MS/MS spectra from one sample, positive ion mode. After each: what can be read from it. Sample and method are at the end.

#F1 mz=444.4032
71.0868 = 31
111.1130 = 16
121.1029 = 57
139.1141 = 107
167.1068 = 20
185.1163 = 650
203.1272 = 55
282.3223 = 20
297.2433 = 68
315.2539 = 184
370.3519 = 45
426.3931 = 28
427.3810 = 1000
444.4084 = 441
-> Ion formula C26H54NO4+; adduct and structure open. Another ion of the same compound would help confirm this. RT 5.5 min.

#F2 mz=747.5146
184.0712 = 276
301.1408 = 380 <C11H26O7P+>
312.3563 = 84
368.3455 = 44
394.3787 = 41
469.3304 = 1000 <C23H50O7P+>
469.3781 = 86 <C28H54O3P+>
575.4972 = 158
621.5175 = 62
649.5012 = 43 <C39H69O7+ (loss of CH7O3P)>
689.5474 = 329
689.5819 = 316
729.5775 = 39
729.6001 = 34
-> Best ion formula, uncertain: C40H76O10P+. Another ion of the same compound would help confirm this. RT 5.5 min.

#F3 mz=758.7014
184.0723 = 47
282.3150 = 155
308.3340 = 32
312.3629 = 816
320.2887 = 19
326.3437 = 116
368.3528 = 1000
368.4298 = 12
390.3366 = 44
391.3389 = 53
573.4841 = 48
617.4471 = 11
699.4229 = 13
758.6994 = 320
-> Candidate ion formulas, none certain: C49H92NO4+, score 0.78. If C49H92NO4+: fragments: 573.4841 C37H65O4+, 390.3366 C25H44NO2+, 368.3528 C23H46NO2+, 312.3629 C21H46N+, 282.3150 C19H40N+. RT 5.5 min.

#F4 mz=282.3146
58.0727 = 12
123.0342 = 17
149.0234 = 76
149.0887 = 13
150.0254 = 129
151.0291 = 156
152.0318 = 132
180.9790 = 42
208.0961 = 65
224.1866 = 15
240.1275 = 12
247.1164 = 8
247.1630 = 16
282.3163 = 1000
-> Ion formula C19H40N+; adduct and structure open. Possibly formed in the source. RT 5.5 min.

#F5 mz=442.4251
88.1130 = 246 <C5H14N+>
89.1156 = 55
282.3146 = 133 <C19H40N+ (loss of C8H16O3)>
298.3145 = 101
354.3761 = 52
366.3641 = 43
368.3485 = 46
368.3570 = 54
369.3440 = 46
384.3840 = 806 <C24H50NO2+ (loss of C3H6O)>
393.3747 = 70 <C26H49O2+ (loss of CH7NO)>
424.4146 = 71 <C27H54NO2+ (loss of H2O)>
425.4104 = 76
442.4241 = 1000 <C27H56NO3+ (precursor)>
-> Tentatively the lipid Cer 27:0;O2 (C27H55NO3, [M+H]+). This scan alone may not settle the call. RT 5.5 min.

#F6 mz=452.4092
59.0598 = 6
83.0850 = 11
100.0393 = 40 <C4H6NO2+>
101.0209 = 7
182.1163 = 318 <C10H16NO2+>
200.1284 = 24 <C10H18NO3+>
282.3150 = 11
312.3412 = 5
394.4030 = 12
410.3900 = 6
434.4417 = 6
435.2232 = 18
435.4123 = 6
452.4073 = 1000 <C28H54NO3+ (precursor)>
-> Ion C28H54NO3+, likely [M+H]+ of C28H53NO3; structure open. RT 5.6 min.
Structure candidates for C28H53NO3 [M+H]+, most likely first: 21% CCCCCCCCCCCCCCCCCCOC(=O)CCC(=O)NC1CCCCC1 (in silico); 79% other

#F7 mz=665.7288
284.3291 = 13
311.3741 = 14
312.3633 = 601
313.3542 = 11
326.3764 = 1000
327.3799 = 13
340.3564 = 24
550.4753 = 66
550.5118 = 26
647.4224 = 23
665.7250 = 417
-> Candidate ion formulas, none certain: C44H93N2O+, score 0.35. RT 5.6 min.

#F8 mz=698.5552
250.2520 = 30
262.2509 = 257 <C18H32N+>
280.2644 = 64 <C18H34NO+>
417.2423 = 52
488.4836 = 43 <C33H62NO+>
500.4779 = 45
502.4974 = 41 <C34H64NO+ (loss of C6H12O7)>
509.4412 = 35
518.4946 = 302 <C34H64NO2+ (loss of C6H12O6)>
536.4861 = 55
680.5472 = 1000 <C40H74NO7+ (loss of H2O)>
681.4366 = 31
681.4681 = 20
698.5556 = 745 <C40H76NO8+ (precursor)>
-> Tentatively the lipid HexCer 34:2;O2 (C40H75NO8, [M+H]+). RT 5.6 min.

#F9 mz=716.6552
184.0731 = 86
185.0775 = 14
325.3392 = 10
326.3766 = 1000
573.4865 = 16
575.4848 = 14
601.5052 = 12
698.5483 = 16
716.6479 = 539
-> Candidate ion formulas, none certain: C46H86NO4+, score 0.66. RT 5.6 min.

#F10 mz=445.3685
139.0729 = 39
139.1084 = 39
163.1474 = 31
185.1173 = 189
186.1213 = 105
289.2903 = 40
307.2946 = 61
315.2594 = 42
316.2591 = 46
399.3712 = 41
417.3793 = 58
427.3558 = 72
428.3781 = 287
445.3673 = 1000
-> Best ion formula, uncertain: C29H49O3+. This scan alone may not settle the call. RT 5.7 min.

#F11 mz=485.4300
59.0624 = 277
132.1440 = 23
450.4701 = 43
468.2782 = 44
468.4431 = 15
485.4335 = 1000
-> Ion formula C28H57N2O4+; adduct and structure open. Another ion of the same compound would help confirm this. RT 5.7 min.

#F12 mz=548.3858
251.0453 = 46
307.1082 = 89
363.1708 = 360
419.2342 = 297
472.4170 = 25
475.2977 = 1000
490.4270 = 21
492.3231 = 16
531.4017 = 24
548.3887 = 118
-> Candidate ion formulas, none certain: C32H55NO4P+, score 0.89. Top candidate: [M+H]+ of C32H54NO4P. If C32H55NO4P+: fragments: 475.2977 C28H44O4P+, 419.2342 C24H36O4P+, 363.1708 C20H28O4P+, 307.1082 C16H20O4P+, 251.0453 C12H12O4P+. RT 5.7 min.

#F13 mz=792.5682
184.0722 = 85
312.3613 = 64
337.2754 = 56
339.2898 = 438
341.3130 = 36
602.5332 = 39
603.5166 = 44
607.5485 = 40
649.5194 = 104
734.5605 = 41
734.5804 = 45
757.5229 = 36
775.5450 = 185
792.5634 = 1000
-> Losses from the precursor: NH3 to 775.5450. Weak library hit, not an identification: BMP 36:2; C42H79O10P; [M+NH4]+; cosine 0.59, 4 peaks. RT 5.7 min.

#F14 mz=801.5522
184.0734 = 9
203.1424 = 17
219.1737 = 654 <C15H23O+>
355.4155 = 8
616.5088 = 10
616.5370 = 14
728.4714 = 23
784.5275 = 137 <C48H70N3O6+ (loss of NH3)>
801.5536 = 1000 <C48H73N4O6+ (precursor)>
-> [M+NH4]+ of C48H69N3O6; best candidate, uncertain: Irganox 3114, CC(C)(C)c1cc(Cn2c(=O)n(Cc3cc(C(C)(C)C)c(O)c(C(C)(C)C)c3)c(=O)n(Cc3cc(C(C)(C)C)c(O)c(C(C)(C)C)c3)c2=O)cc(C(C)(C)C)c1O. RT 5.7 min.
Structure candidates for C48H69N3O6 [M+NH4]+, most likely first: 65% Irganox 3114, CC(C)(C)c1cc(Cn2c(=O)n(Cc3cc(C(C)(C)C)c(O)c(C(C)(C)C)c3)c(=O)n(Cc3cc(C(C)(C)C)c(O)c(C(C)(C)C)c3)c2=O)cc(C(C)(C)C)c1O; 35% other

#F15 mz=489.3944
131.0824 = 59
137.0953 = 32 <C9H13O+>
165.0836 = 35
177.0906 = 96 <C11H13O2+>
191.1092 = 35
298.3060 = 89
298.3484 = 176
364.3563 = 63
367.3389 = 74
377.1782 = 89
383.3763 = 50
429.3697 = 513 <C29H49O2+ (loss of C2H4O2)>
433.2471 = 53
489.3938 = 1000 <C31H53O4+ (precursor)>
-> Best ion formula, uncertain: C31H53O4+. RT 5.7 min.

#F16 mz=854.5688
184.0731 = 126 <C5H15NO4P+>
577.5191 = 236 <C37H69O4+>
671.4930 = 7
837.5443 = 40 <C43H82O13P+ (loss of NH3)>
854.5702 = 1000 <C43H85NO13P+ (precursor)>
-> Best ion formula, uncertain: C43H85NO13P+. RT 5.7 min.

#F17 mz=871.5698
611.5411 = 1000 <C41H71O3+>
686.6241 = 35
688.4623 = 10
854.5759 = 17
871.5736 = 422 <C47H84O12P+ (precursor)>
-> Likely the lipid PI O-38:5 (C47H83O12P, [M+H]+). This scan alone may not settle the call. RT 5.7 min.

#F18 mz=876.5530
146.9820 = 6 <C2H5NaO4P+>
298.3502 = 5
469.3826 = 6
486.4164 = 6
599.5090 = 8
603.5150 = 7
649.5170 = 9
671.5027 = 8
691.6221 = 9
691.6575 = 16
693.4853 = 140
778.6318 = 9
817.4833 = 106
876.5521 = 1000 <C50H80NNaO8P+ (precursor)>
-> Ion C50H80NNaO8P+, likely [M+Na]+ of C50H80NO8P; structure open. RT 5.7 min.

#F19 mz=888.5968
184.0726 = 85 <C5H15NO4P+>
611.5395 = 539 <C41H71O3+>
628.5394 = 17
703.5573 = 21
830.5695 = 1000 <C45H83O11P+•>
871.5679 = 211 <C47H84O12P+ (loss of NH3)>
-> Ion C47H87NO12P+, likely [M+NH4]+ of C47H83O12P; structure open. This scan alone may not settle the call. RT 5.7 min.

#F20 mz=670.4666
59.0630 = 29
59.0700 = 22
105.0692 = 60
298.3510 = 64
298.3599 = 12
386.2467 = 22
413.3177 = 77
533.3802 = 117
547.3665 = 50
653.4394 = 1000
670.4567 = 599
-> Losses from the precursor: NH3 to 653.4394. Low-mass fragments fit 105.0692 C8H9+. RT 5.8 min.

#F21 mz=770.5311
184.0701 = 31
298.3439 = 81
334.2725 = 68 <C21H36NO2+>
339.2875 = 409 <C21H39O3+>
385.2722 = 44
386.2522 = 24 <C20H36NO6+>
572.5162 = 23
585.5187 = 92
590.5537 = 51
629.5159 = 20 <C40H69O5+ (loss of C2H8NO4P)>
710.5833 = 30
711.4363 = 34
752.6054 = 85
770.5276 = 1000 <C42H77NO9P+ (precursor)>
-> Ion C42H77NO9P+, likely [M+H]+ of C42H76NO9P; structure open. RT 5.8 min.

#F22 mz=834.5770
184.0730 = 297 <C9H12O4+•>
262.2516 = 164 <C18H32N+>
544.5461 = 36
556.5413 = 67
574.5592 = 235
592.5522 = 33
604.5342 = 43 <C35H74NO4S+>
649.5204 = 582
675.4859 = 37
703.5839 = 173
736.6111 = 1000 <C44H82NO7+ (loss of H2O4S)>
754.6172 = 306 <C44H84NO8+ (loss of SO3)>
776.5759 = 54
816.5627 = 30
-> Likely the lipid SHexCer 38:2;O2 (C44H83NO11S, [M+H]+). RT 5.8 min.

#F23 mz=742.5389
183.0407 = 10
269.2264 = 15
313.2724 = 74 <C19H37O3+>
421.2750 = 21
599.5024 = 1000 <C39H67O4+ (loss of C2H10NO4P)>
601.5194 = 27
627.5403 = 23
683.4462 = 16
725.5126 = 154 <C41H74O8P+ (loss of NH3)>
742.5328 = 483 <C41H77NO8P+ (precursor)>
-> [M+NH4]+ of C41H73O8P; a weak lead is CCCCCC=CCC=CCC=CCC=CCCCC(=O)OC(COC(=O)CCCCCCCCCCCCCCC)COP(=O)(O)OCC or something close to it. Class: Glycerophospholipids. RT 5.8 min.
Structure candidates for C41H73O8P [M+NH4]+, most likely first: 52% CCCCCC=CCC=CCC=CCC=CCCCC(=O)OC(COC(=O)CCCCCCCCCCCCCCC)COP(=O)(O)OCC; 3% CCCCCC=CCC=CCC=CCC=CCCCC(=O)OCC(COP(=O)(O)OCC)OC(=O)CCCCCCCCCCCCCCC (in silico); 45% other

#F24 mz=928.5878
341.3050 = 16
651.5316 = 1000
911.5594 = 141 <C49H84O13P+ (loss of NH3)>
911.6164 = 15
928.5875 = 205 <C49H87NO13P+ (precursor)>
-> Tentatively the lipid PI 40:6 (C49H83O13P, [M+NH4]+). RT 5.9 min.

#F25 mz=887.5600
262.2504 = 12
341.3036 = 88 <C21H41O3+>
627.5363 = 1000 <C41H71O4+>
702.5507 = 92
789.6450 = 105
807.6680 = 30
827.4823 = 25
887.5588 = 762 <C47H84O13P+ (precursor)>
-> Ion C47H84O13P+, likely [M+H]+ of C47H83O13P; structure open. RT 5.9 min.

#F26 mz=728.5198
146.9817 = 28 <C2H5NaO4P+>
306.2773 = 7
308.2935 = 6
339.2871 = 9
523.4733 = 55 <C33H63O4+>
545.4543 = 110
587.4917 = 6
669.4460 = 187 <C35H67NaO8P+ (loss of C3H9N)>
728.5186 = 1000 <C38H76NNaO8P+ (precursor)>
-> Ion C38H76NNaO8P+, likely [M+Na]+ of C38H76NO8P; structure open. RT 6.0 min.

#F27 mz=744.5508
184.0736 = 202 <C5H15NO4P+>
311.2562 = 7
339.2912 = 6
353.2712 = 5
547.4745 = 8
601.5187 = 152 <C39H69O4+ (loss of C2H10NO4P)>
603.5338 = 37 <C39H71O4+ (loss of C2H8NO4P)>
685.4230 = 11
726.5673 = 6
727.5390 = 10
744.5526 = 1000 <C41H79NO8P+ (precursor)>
-> Best ion formula, uncertain: C41H79NO8P+. RT 6.0 min.

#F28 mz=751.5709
476.3163 = 8
568.5023 = 104
577.5059 = 8
578.5161 = 46
610.5001 = 12
625.5121 = 13
692.4955 = 167 <C38H72NNaO6P+ (loss of C3H9N)>
751.5678 = 1000 <C41H81N2NaO6P+ (precursor)>
-> Likely the lipid SM 36:2;O2 (C41H81N2O6P, [M+Na]+). RT 6.1 min.

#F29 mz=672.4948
229.2148 = 11
285.2412 = 404 <C17H33O3+>
290.2761 = 13
290.2944 = 10
311.2542 = 17
388.2609 = 191 <C20H39NO4P+>
394.4065 = 11
408.2518 = 28 <C19H39NO6P+>
413.2941 = 24
462.2973 = 16
509.4567 = 47 <C32H61O4+ (loss of C5H10NO3P)>
523.4818 = 12
531.4739 = 141 <C35H63O3+ (loss of C2H8NO4P)>
672.4957 = 1000 <C37H71NO7P+ (precursor)>
-> Tentatively the lipid PE O-32:3 (C37H70NO7P, [M+H]+). RT 6.1 min.

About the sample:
Species: Mus musculus
This injection: treatment: high-fat diet; strain: C57BL/6; time: 24 weeks of age; material: dorsal root ganglia
Data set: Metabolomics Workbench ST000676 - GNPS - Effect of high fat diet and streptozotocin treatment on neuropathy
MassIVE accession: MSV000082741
